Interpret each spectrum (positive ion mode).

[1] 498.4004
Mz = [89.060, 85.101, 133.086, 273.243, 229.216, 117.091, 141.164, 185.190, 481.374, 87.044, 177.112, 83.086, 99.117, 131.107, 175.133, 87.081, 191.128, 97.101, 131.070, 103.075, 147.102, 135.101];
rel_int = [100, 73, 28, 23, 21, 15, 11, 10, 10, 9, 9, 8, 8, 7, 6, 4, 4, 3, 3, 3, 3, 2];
ion = ["C4H9O2+", "C6H13+", "C6H13O3+", "C16H33O3+", "C14H29O2+", "C6H13O2+", "C10H21+", "C12H25O+", "C25H53O8+ (loss of NH3)", "C4H7O2+", "C8H17O4+", "C6H11+", "C7H15+", "C7H15O2+", "C9H19O3+", "C5H11O+", "", "", "", "", "", ""]
Result: [M+NH4]+ of C25H52O8; a weak lead is CCCCCCCCCCCOCCOCCOCCOCCOCCOCCOCCO or something close to it. Likely class: Organooxygen compounds. Confidence 0.51. It comes off at 10.6 min.

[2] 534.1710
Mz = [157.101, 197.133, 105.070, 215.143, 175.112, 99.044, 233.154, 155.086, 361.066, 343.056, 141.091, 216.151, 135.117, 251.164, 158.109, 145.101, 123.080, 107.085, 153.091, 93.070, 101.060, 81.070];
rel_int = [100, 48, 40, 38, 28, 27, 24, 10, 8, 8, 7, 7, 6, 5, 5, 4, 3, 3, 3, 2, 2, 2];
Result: Small ions: 157.101 C12H13+, 155.086 C12H11+, 141.091 C8H13O2+, 135.117 C10H15+, 105.070 C8H9+, 99.044 C5H7O2+. Candidate ion formulas, none certain: C36H24NO4+ (96% of fragment height). It comes off at 10.6 min.

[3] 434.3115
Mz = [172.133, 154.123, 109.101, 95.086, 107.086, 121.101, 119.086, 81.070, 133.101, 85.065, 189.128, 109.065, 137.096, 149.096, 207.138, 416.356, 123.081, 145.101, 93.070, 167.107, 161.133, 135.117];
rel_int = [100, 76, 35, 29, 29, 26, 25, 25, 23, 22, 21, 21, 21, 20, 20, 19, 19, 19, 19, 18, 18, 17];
ion = ["C9H18NO2+", "C9H16NO+", "C8H13+", "C7H11+", "C8H11+", "", "C9H11+", "C6H9+", "C10H13+", "C5H9O+", "C13H17O+", "C7H9O+", "C9H13O+", "C10H13O+", "C13H19O2+", "", "", "C11H13+", "C7H9+", "C10H15O2+", "C12H17+", "C10H15+"]
Result: Composition C22H44NO7+; not identified further. This scan alone may not settle the call. Confidence 0.91. It comes off at 10.6 min.

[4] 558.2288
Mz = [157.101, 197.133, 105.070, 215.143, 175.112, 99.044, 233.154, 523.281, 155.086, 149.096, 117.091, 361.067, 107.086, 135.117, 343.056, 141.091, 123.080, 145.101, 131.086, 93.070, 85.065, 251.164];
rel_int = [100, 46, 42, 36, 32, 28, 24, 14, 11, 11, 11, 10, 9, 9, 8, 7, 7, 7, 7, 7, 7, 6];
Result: Small ions: 157.101 C12H13+, 155.086 C12H11+, 149.096 C10H13O+, 145.101 C11H13+, 141.091 C8H13O2+, 135.117 C10H15+, 131.086 C10H11+, 117.091 C6H13O2+, 107.086 C8H11+, 105.070 C8H9+, 99.044 C5H7O2+, 93.070 C7H9+, 85.065 C5H9O+. Candidate ion formulas, none certain: C36H32NO5+ (88% of fragment height). It comes off at 10.6 min.

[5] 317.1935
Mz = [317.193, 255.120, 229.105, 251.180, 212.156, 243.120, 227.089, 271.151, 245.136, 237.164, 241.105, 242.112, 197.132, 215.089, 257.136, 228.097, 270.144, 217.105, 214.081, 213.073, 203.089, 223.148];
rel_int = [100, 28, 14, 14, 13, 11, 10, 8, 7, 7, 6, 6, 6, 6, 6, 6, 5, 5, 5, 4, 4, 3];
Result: Mass differences fit C2H6O to 271.151. Candidate ion formulas, none certain: C20H29OS+ (86% of fragment height). Assuming C20H29OS+: fragment formulas: 271.151 C18H23S+, 257.136 C17H21S+, 255.120 C17H19S+, 251.180 C19H23+, 245.136 C16H21S+, 243.120 C16H19S+, 237.164 C18H21+, 229.105 C15H17S+, 223.148 C17H19+, 217.105 C14H17S+, 215.089 C14H15S+, 203.089 C13H15S+, 197.132 C15H17+. It comes off at 10.6 min.

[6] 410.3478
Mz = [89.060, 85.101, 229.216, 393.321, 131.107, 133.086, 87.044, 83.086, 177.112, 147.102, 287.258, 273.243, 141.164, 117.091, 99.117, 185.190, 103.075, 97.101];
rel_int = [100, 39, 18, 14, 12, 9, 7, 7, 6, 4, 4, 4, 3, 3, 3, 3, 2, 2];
ion = ["", "C6H13+", "", "C21H45O6+ (loss of NH3)", "C7H15O2+", "", "C4H7O2+", "C6H11+", "", "C7H15O3+", "", "", "", "", "", "", "", ""]
Result: [M+NH4]+ of C21H44O6; a weak lead is 2-[2-[2-[2-(2-undecoxyethoxy)ethoxy]ethoxy]ethoxy]ethanol, CCCCCCCCCCCOCCOCCOCCOCCOCCO or something close to it. Likely class: Organooxygen compounds. Confidence 0.51. It comes off at 10.6 min.

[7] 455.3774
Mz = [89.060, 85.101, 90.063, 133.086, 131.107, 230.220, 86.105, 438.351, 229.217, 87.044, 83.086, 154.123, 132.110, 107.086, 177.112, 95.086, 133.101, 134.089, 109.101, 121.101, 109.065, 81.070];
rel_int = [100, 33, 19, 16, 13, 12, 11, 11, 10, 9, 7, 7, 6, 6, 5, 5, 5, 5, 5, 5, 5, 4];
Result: C23H52NO7+; most likely C23H48O7 as [M+NH4]+. No structure assigned. The selected precursor is its M+1 isotope peak. Confidence 0.76. It comes off at 10.6 min.

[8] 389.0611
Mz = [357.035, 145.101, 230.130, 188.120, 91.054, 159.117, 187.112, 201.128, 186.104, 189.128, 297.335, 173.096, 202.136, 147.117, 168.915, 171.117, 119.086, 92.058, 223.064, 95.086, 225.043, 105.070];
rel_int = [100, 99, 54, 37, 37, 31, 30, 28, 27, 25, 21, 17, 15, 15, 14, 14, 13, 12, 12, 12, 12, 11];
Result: Mass differences fit CH4O to 357.035. Candidate ion formulas, none certain: C17H18BrN4O2+ (89% of fragment height); C20H18ClO4S+ (85% of fragment height). Top candidate: [M+H]+ of C17H17BrN4O2. Assuming C17H18BrN4O2+: fragments: 357.035 C16H14BrN4O+, 201.128 C14H17O+, 189.128 C13H17O+, 187.112 C13H15O+, 173.096 C12H13O+, 171.117 C13H15+, 159.117 C12H15+, 147.117 C11H15+, 145.101 C11H13+, 119.086 C9H11+, 105.070 C8H9+, 95.086 C7H11+, 91.054 C7H7+. It comes off at 10.6 min.

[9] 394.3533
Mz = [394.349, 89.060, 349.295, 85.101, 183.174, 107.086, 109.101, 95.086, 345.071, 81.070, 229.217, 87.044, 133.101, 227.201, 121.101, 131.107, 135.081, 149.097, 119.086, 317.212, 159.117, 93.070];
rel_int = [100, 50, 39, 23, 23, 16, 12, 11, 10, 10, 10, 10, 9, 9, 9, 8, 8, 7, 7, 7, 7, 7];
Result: Mass differences fit C2H7N to 349.295. Small ions: 159.117 C12H15+, 149.097 C10H13O+, 135.081 C9H11O+, 133.101 C10H13+, 131.107 C7H15O2+, 119.086 C9H11+, 109.101 C8H13+, 107.086 C8H11+, 95.086 C7H11+, 93.070 C7H9+, 89.060 C4H9O2+, 87.044 C4H7O2+, 85.101 C6H13+, 81.070 C6H9+. It comes off at 10.7 min.

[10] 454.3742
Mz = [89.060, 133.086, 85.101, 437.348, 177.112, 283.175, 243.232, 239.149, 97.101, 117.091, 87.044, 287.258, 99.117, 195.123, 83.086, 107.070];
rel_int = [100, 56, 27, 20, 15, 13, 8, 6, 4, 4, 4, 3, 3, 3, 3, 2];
ion = ["C4H9O2+", "C6H13O3+", "C6H13+", "C23H49O7+ (loss of NH3)", "C8H17O4+", "C12H27O7+", "C15H31O2+", "C10H23O6+", "C7H13+", "", "", "", "", "", "", ""]
Result: [M+NH4]+ of C23H48O7; a weak lead is CCCCCCCCCCCOCCOCCOCCOCCOCCOCCO or something close to it. Likely class: Organooxygen compounds. Confidence 0.66. It comes off at 10.7 min.
Chance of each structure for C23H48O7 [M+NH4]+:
  CCCCCCCCCCCOCCOCCOCCOCCOCCOCCO 0.66
  not listed 0.34

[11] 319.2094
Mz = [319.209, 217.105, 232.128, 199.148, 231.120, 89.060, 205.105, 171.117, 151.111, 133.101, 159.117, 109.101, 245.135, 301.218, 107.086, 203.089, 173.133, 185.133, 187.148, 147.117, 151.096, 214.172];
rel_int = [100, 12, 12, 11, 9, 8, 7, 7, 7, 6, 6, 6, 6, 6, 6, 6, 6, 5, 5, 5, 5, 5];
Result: Candidate ion formulas, none certain: C20H31OS+ (86% of fragment height). Assuming C20H31OS+: fragments: 245.135 C16H21S+, 231.120 C15H19S+, 217.105 C14H17S+, 205.105 C13H17S+, 203.089 C13H15S+, 199.148 C15H19+, 187.148 C14H19+, 185.133 C14H17+, 173.133 C13H17+, 171.117 C13H15+, 159.117 C12H15+, 151.111 C10H15O+, 147.117 C11H15+, 133.101 C10H13+, 109.101 C8H13+, 107.086 C8H11+. It comes off at 10.7 min.

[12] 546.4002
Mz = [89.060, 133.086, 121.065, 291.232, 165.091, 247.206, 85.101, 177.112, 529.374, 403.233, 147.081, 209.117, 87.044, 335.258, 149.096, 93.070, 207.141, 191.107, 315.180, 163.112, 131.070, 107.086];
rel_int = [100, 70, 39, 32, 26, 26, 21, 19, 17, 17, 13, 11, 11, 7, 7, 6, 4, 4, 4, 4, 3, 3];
ion = ["", "", "C8H9O+", "C19H31O2+", "C10H13O2+", "C17H27O+", "C6H13+", "", "C29H53O8+ (loss of NH3)", "C20H35O8+", "C10H11O+", "C12H17O3+", "C4H7O2+", "", "C10H13O+", "C7H9+", "", "", "", "", "", ""]
Result: [M+NH4]+ of C29H52O8; a weak lead is CCCCCCCCCc1ccc(OCCOCCOCCOCCOCCOCCOCCO)cc1 or something close to it. Likely class: Benzene and substituted derivatives. Confidence 0.52. It comes off at 10.7 min.
Chance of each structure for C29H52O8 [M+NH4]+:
  CCCCCCCCCc1ccc(OCCOCCOCCOCCOCCOCCOCCO)cc1 0.22
  CCCCCCC(C)(C)c1ccc(OCCOCCOCCOCCOCCOCCOCCO)cc1 0.18
  not listed 0.60

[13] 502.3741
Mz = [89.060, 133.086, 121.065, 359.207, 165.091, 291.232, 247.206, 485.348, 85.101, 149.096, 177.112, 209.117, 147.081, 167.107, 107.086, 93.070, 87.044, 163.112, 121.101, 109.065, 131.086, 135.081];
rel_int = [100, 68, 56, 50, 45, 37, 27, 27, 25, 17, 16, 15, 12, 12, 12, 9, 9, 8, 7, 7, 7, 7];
ion = ["", "", "C8H9O+", "C18H31O7+", "C10H13O2+", "", "C17H27O+", "C27H49O7+ (loss of NH3)", "C6H13+", "C10H13O+", "", "C12H17O3+", "C10H11O+", "C10H15O2+", "C8H11+", "C7H9+", "C4H7O2+", "C11H15O+", "", "C7H9O+", "C10H11+", "C9H11O+"]
Result: [M+NH4]+ of C27H48O7; a weak lead is CCCCCCCCCc1ccc(OCCOCCOCCOCCOCCOCCO)cc1 or something close to it. Likely class: Benzene and substituted derivatives. Confidence 0.51. It comes off at 10.7 min.
Chance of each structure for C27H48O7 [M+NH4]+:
  CCCCCCC(C)(C)c1ccc(OCCOCCOCCOCCOCCOCCO)cc1 0.21
  CCCCCCCCCc1ccc(OCCOCCOCCOCCOCCOCCO)cc1 0.14
  not listed 0.65

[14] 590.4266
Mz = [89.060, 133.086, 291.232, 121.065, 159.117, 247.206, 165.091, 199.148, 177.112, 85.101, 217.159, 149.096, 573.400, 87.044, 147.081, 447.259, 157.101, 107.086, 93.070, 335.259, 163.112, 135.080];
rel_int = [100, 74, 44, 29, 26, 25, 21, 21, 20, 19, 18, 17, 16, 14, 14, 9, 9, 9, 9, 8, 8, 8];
ion = ["", "", "C19H31O2+", "C8H9O+", "C12H15+", "C17H27O+", "C10H13O2+", "C15H19+", "", "C6H13+", "C15H21O+", "C10H13O+", "C31H57O9+ (loss of NH3)", "C4H7O2+", "C10H11O+", "C22H39O9+", "C12H13+", "C8H11+", "C7H9+", "", "C11H15O+", "C9H11O+"]
Result: [M+NH4]+ of C31H56O9; a weak lead is CCCCCCCCCc1ccc(OCCOCCOCCOCCOCCOCCOCCOCCO)cc1 or something close to it. Likely class: Phenol ethers. Confidence 0.52. It comes off at 10.8 min.
Chance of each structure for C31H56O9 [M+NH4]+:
  CCCCCCCCCc1ccc(OCCOCCOCCOCCOCCOCCOCCOCCO)cc1 0.30
  CCCCCCC(C)(C)c1ccc(OCCOCCOCCOCCOCCOCCOCCOCCO)cc1 0.20
  not listed 0.50

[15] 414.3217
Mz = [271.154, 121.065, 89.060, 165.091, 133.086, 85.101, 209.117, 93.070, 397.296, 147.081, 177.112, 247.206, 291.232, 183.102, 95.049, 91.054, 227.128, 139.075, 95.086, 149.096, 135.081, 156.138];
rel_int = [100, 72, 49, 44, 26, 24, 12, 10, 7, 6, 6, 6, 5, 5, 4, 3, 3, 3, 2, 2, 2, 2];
ion = ["C14H23O5+", "C8H9O+", "", "C10H13O2+", "", "C6H13+", "C12H17O3+", "C7H9+", "C23H41O5+ (loss of NH3)", "C10H11O+", "", "", "", "C10H15O3+", "C6H7O+", "", "", "", "", "", "", ""]
Result: C23H44NO5+; most likely C23H40O5 as [M+NH4]+. No structure assigned. Confidence 1.00. It comes off at 10.8 min.
Chance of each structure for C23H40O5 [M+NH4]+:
  CCCCCCC(C)(C)c1ccc(OCCOCCOCCOCCO)cc1 0.30
  not listed 0.70

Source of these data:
Source given for the study: environmental samples
Instrument: Q Exactive
Study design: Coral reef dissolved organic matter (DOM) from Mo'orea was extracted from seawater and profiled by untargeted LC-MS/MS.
Sample: method: Q Exactive LC-MS/MS, PPL extract; setting: coral reef, Mo'orea; material: seawater DOM (PPL extract)
Dataset: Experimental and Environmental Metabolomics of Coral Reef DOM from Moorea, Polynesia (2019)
